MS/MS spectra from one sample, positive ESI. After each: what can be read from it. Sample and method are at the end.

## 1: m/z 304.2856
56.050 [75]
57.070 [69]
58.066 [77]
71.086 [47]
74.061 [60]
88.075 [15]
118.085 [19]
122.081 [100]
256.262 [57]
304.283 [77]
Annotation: Ion C17H38NO3+, likely [M+H]+ of C17H37NO3; structure open. (p = 0.82). It comes off at 25.4 min.
Peaks: 304.283 = C17H38NO3+ precursor | 256.262 = C16H34NO+ (loss of CH4O2) | 122.081 = C4H12NO3+ | 118.085 = C5H12NO2+ | 88.075 = C4H10NO+ | 71.086 = C5H11+ | 58.066 = C3H8N+ | 57.070 = C4H9+ | 56.050 = C3H6N+
Chance of each structure for C17H37NO3 [M+H]+: N,N-bis(2-hydroxyethyl)tridecan-1-amine oxide, CCCCCCCCCCCCC[N+]([O-])(CCO)CCO (0.49) | something else (0.51)

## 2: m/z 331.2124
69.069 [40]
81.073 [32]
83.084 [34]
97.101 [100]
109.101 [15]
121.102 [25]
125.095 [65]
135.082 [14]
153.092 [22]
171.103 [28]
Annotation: Best ion formula, uncertain: C17H31O6+. A better scan would help confirm this. It comes off at 24.5 min.

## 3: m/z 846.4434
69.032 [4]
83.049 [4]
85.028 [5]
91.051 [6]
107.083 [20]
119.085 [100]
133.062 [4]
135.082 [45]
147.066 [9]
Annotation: By mass alone: 119.085 C9H11+, 85.028 C4H5O2+. It comes off at 25.6 min.

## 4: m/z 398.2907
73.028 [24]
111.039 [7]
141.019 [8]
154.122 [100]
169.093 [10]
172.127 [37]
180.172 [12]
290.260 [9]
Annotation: Best ion formula, uncertain: C22H40NO5+. (p = 0.66). It comes off at 24.0 min.
Peaks: 154.122 = C9H16NO+ | 141.019 = C6H5O4+ | 73.028 = C3H5O2+

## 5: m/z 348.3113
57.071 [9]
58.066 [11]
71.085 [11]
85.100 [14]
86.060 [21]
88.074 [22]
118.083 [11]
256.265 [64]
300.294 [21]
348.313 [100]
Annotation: By mass alone: 86.060 C4H8NO+, 71.085 C5H11+, 58.066 C3H8N+. It comes off at 25.6 min.

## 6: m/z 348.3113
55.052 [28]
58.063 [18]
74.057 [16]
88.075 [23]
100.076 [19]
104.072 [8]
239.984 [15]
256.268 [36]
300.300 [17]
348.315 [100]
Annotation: By mass alone: 100.076 C5H10NO+, 88.075 C4H10NO+. It comes off at 25.8 min.

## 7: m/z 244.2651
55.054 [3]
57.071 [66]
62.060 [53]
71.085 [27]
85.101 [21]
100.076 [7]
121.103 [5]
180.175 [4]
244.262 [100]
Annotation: Ion C15H34NO+, likely [M+H]+ of C15H33NO; structure open. (p = 0.98). It comes off at 25.0 min.
Peaks: 244.262 = C15H34NO+ precursor | 85.101 = C6H13+ | 71.085 = C5H11+ | 62.060 = C2H8NO+ | 55.054 = C4H7+
Chance of each structure for C15H33NO [M+H]+: 2-(tridecan-2-ylamino)ethanol, CCCCCCCCCCCC(C)NCCO (0.16) | something else (0.84)

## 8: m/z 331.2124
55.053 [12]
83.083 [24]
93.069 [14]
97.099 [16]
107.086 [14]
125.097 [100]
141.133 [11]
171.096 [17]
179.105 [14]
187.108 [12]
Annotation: By mass alone: 125.097 C8H13O+, 107.086 C8H11+, 93.069 C7H9+. It comes off at 24.2 min.

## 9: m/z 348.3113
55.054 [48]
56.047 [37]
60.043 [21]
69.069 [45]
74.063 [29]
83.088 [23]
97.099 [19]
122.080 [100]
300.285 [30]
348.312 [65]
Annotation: Best ion formula, uncertain: C19H42NO4+. (p = 0.79). It comes off at 24.7 min.
Peaks: 348.312 = C19H42NO4+ precursor | 122.080 = C4H12NO3+ | 69.069 = C5H9+ | 55.054 = C4H7+

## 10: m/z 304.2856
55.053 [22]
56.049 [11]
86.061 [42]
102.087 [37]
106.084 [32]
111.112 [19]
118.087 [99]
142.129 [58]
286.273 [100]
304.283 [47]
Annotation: Best ion formula, uncertain: C17H38NO3+. A better scan would help confirm this. It comes off at 23.3 min.

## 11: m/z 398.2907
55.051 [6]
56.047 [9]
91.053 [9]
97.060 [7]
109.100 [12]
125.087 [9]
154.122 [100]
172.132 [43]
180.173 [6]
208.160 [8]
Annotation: Best ion formula, uncertain: C22H40NO5+. (p = 0.87). It comes off at 23.9 min.
Peaks: 172.132 = C9H18NO2+ | 154.122 = C9H16NO+ | 109.100 = C8H13+ | 91.053 = C7H7+

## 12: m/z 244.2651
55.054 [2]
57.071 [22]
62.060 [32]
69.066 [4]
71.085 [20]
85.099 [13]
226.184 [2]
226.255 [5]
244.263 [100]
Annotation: By mass alone: 62.060 C2H8NO+. It comes off at 25.3 min.

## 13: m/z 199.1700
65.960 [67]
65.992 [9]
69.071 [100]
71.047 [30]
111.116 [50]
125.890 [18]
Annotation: Ion C12H23O2+, likely [M+H]+ of C12H22O2; structure open. (p = 0.78). It comes off at 25.3 min.
Peaks: 111.116 = C8H15+ (loss of C4H8O2) | 69.071 = C5H9+

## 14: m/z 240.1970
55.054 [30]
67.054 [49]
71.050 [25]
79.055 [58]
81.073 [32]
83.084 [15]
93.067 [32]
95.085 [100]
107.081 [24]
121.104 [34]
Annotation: Ion formula C14H26NO2+; adduct and structure open. A better scan would help confirm this. It comes off at 24.5 min.

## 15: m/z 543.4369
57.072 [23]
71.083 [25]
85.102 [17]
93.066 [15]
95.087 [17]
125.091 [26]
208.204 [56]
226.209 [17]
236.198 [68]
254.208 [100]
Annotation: Best ion formula, uncertain: C30H59N2O6+. A better scan would help confirm this. Some main peaks are unassigned, so the spectrum may be mixed. It comes off at 24.4 min.

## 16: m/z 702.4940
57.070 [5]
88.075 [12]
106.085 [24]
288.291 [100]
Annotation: By mass alone: 88.075 C4H10NO+, 57.070 C4H9+. It comes off at 25.1 min.

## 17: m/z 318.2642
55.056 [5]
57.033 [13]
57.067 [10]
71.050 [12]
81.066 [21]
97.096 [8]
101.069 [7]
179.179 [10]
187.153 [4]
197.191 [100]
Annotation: By mass alone: 71.050 C4H7O+, 57.033 C3H5O+. It comes off at 23.5 min.

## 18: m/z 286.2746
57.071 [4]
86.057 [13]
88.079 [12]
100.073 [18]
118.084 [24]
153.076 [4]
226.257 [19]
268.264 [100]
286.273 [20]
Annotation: Ion C17H36NO2+, likely [M+H]+ of C17H35NO2; structure open. A better scan would help confirm this. (p = 0.85). It comes off at 25.9 min.
Peaks: 286.273 = C17H36NO2+ precursor | 268.264 = C17H34NO+ (loss of H2O)
Chance of each structure for C17H35NO2 [M+H]+: 13-morpholin-4-yltridecan-1-ol, OCCCCCCCCCCCCCN1CCOCC1 (0.34) | something else (0.66)

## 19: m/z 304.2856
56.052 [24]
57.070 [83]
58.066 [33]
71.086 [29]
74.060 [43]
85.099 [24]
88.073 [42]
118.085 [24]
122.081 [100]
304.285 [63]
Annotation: Ion C17H38NO3+, likely [M+H]+ of C17H37NO3; structure open. (p = 0.83). It comes off at 25.2 min.
Peaks: 304.285 = C17H38NO3+ precursor | 122.081 = C4H12NO3+ | 74.060 = C3H8NO+ | 71.086 = C5H11+ | 58.066 = C3H8N+ | 57.070 = C4H9+
Chance of each structure for C17H37NO3 [M+H]+: N,N-bis(2-hydroxyethyl)tridecan-1-amine oxide, CCCCCCCCCCCCC[N+]([O-])(CCO)CCO (0.49) | something else (0.51)

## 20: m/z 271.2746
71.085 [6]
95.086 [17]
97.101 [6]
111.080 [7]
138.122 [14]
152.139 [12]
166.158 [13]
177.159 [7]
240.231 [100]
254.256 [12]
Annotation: Tentatively putrescine-C12:0, CCCCCCCCCCCC(=O)NCCCCN or a related isomer (C16H34N2O, [M+H]+). (p = 0.53). It comes off at 24.5 min.
Peaks: 240.231 = C15H30NO+ (loss of CH5N) | 111.080 = C7H11O+ | 97.101 = C7H13+ | 95.086 = C7H11+ | 71.085 = C5H11+

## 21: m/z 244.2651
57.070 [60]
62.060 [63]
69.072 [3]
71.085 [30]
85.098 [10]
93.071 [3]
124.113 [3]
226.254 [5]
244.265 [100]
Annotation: Candidate ion formulas, none certain: C15H34NO+ 0.79. If right, neutral C15H33NO, [M+H]+. If C15H34NO+: main product ions: 226.254 C15H32N+, 71.085 C5H11+, 62.060 C2H8NO+, 57.070 C4H9+. It comes off at 25.2 min.

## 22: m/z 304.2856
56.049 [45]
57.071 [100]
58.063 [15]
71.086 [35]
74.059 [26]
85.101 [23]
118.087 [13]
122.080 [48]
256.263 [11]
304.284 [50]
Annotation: Ion C17H38NO3+, likely [M+H]+ of C17H37NO3; structure open. Class: Organonitrogen compounds. (p = 0.83). It comes off at 24.9 min.
Peaks: 304.284 = C17H38NO3+ precursor | 256.263 = C16H34NO+ (loss of CH4O2) | 118.087 = C5H12NO2+ | 85.101 = C6H13+ | 74.059 = C3H8NO+ | 71.086 = C5H11+ | 57.071 = C4H9+ | 56.049 = C3H6N+
Chance of each structure for C17H37NO3 [M+H]+: N,N-bis(2-hydroxyethyl)tridecan-1-amine oxide, CCCCCCCCCCCCC[N+]([O-])(CCO)CCO (0.49) | something else (0.51)

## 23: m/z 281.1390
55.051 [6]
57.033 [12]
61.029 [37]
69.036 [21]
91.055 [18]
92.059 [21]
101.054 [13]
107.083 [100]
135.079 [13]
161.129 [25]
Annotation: Best ion formula, uncertain: C15H21O5+. Some main peaks are unassigned, so the spectrum may be mixed. It comes off at 25.8 min.

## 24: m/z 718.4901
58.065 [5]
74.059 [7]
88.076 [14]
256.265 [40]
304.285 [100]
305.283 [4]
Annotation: By mass alone: 88.076 C4H10NO+, 74.059 C3H8NO+. It comes off at 25.6 min.

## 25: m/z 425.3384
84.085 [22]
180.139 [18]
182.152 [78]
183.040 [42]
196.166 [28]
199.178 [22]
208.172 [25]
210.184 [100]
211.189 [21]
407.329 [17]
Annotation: Best ion formula, uncertain: C24H45N2O4+. A better scan would help confirm this. Some main peaks are unassigned, so the spectrum may be mixed. It comes off at 24.2 min.

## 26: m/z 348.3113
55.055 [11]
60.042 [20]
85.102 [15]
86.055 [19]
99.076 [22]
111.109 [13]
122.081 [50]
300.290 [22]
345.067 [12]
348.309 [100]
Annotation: Best ion formula, uncertain: C19H42NO4+. It comes off at 23.8 min.

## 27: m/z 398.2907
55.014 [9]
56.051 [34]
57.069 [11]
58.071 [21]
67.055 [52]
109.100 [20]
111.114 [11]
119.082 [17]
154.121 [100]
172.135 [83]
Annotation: Ion formula C22H40NO5+; adduct and structure open. A better scan would help confirm this. Some main peaks are unassigned, so the spectrum may be mixed. It comes off at 23.6 min.

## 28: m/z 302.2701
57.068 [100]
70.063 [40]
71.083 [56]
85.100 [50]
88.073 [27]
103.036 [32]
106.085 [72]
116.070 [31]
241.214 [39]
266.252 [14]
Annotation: Ion formula C17H36NO3+; adduct and structure open. A better scan would help confirm this. Some main peaks are unassigned, so the spectrum may be mixed. It comes off at 25.5 min.

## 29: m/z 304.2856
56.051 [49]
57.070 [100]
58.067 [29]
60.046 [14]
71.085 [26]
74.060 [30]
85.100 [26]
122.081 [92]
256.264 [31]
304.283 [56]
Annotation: Ion C17H38NO3+, likely [M+H]+ of C17H37NO3; structure open. (p = 0.82). It comes off at 25.1 min.
Peaks: 304.283 = C17H38NO3+ precursor | 256.264 = C16H34NO+ (loss of CH4O2) | 122.081 = C4H12NO3+ | 74.060 = C3H8NO+ | 71.085 = C5H11+ | 57.070 = C4H9+
Chance of each structure for C17H37NO3 [M+H]+: N,N-bis(2-hydroxyethyl)tridecan-1-amine oxide, CCCCCCCCCCCCC[N+]([O-])(CCO)CCO (0.49) | something else (0.51)

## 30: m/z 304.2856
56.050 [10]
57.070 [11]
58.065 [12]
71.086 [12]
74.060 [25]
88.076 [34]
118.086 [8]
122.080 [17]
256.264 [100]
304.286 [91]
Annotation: Candidate ion formulas, none certain: C17H38NO3+ 0.89. If C17H38NO3+: main product ions: 256.264 C16H34NO+, 122.080 C4H12NO3+, 118.086 C5H12NO2+, 88.076 C4H10NO+, 74.060 C3H8NO+, 71.086 C5H11+, 58.065 C3H8N+, 57.070 C4H9+, 56.050 C3H6N+. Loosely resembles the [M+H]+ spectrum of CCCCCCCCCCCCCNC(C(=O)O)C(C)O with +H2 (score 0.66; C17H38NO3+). It comes off at 25.8 min.

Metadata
Instrument: 6530A Q-TOF LC/MS
Preparation in this study: Cells washed with PBS, extracted with methanol:acetonitrile:ethyl acetate (1:1:1) by sonication, resuspended in water:acetonitrile 80:20. Nano-LC C18 with Q-TOF 6530 in positive mode, data-dependent MS2.
Run type: pooled QC
Title: Vibrio cholerae in planktonic and biofilm growth modes exposed to Ag nanoparticles
Tags: vibrio cholerae, silver nanoparticles, planktonic, biofilm
Repository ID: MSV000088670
